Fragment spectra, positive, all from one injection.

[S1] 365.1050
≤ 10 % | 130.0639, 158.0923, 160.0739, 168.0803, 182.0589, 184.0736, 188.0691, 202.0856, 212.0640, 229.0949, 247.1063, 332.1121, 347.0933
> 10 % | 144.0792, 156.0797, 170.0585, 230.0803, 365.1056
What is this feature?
Mass differences fit H2O to 347.0933. Formula candidates: C17H19FN2O4P+ (score 0.43, explains 100%). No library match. It comes off at 29 s.

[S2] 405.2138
≤ 10 % | 86.0966 [C5H12N+], 144.0797 [C10H10N+], 158.0877, 226.1512, 357.2523
> 10 % | 113.1070 [C6H13N2+], 129.1019 [C6H13N2O+], 130.0648 [C9H8N+], 132.0806 [C9H10N+], 141.1016 [C7H13N2O+], 159.0904 [C10H11N2+], 160.0953, 187.0874 [C11H11N2O+], 226.1187, 227.1556, 260.1963, 272.1736 [C16H22N3O+], 275.1001 [C14H15N2O4+]
Best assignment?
Tentatively CCC(C)C(N)C(=O)NC(Cc1c[nH]c2ccccc12)C(=O)NC(CO)C(=O)O or a related isomer (C20H28N4O5, [M+H]+). Class: Polypeptides. Estimated probability 0.52. It comes off at 199 s.
Structure candidates for C20H28N4O5 [M+H]+, most likely first: CC(C)CC(N)C(=O)NC(Cc1c[nH]c2ccccc12)C(=O)NC(CO)C(=O)O, p=8% | CCC(C)C(N)C(=O)NC(Cc1c[nH]c2ccccc12)C(=O)NC(CO)C(=O)O, p=4% | not listed, p=88%

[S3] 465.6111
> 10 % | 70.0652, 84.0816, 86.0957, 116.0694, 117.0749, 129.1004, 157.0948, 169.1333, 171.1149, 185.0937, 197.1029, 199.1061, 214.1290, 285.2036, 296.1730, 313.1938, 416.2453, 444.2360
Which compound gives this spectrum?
Fragments with one fitting formula: 116.0694 C5H10NO2+, 86.0957 C5H12N+, 84.0816 C5H10N+, 70.0652 C4H8N+. No formula scored well. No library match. It comes off at 205 s.

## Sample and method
Source: Homo sapiens
Mass spectrometer: maXis
Preparation in this study: Milk extracted with ethanol; C18 reversed-phase UPLC on a Bruker maXis Impact, positive mode LC-MS/MS.
Study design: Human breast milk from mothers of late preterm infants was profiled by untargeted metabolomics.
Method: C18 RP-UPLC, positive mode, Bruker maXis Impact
Material: breast milk
Clinical group: healthy
Extract: ethanol
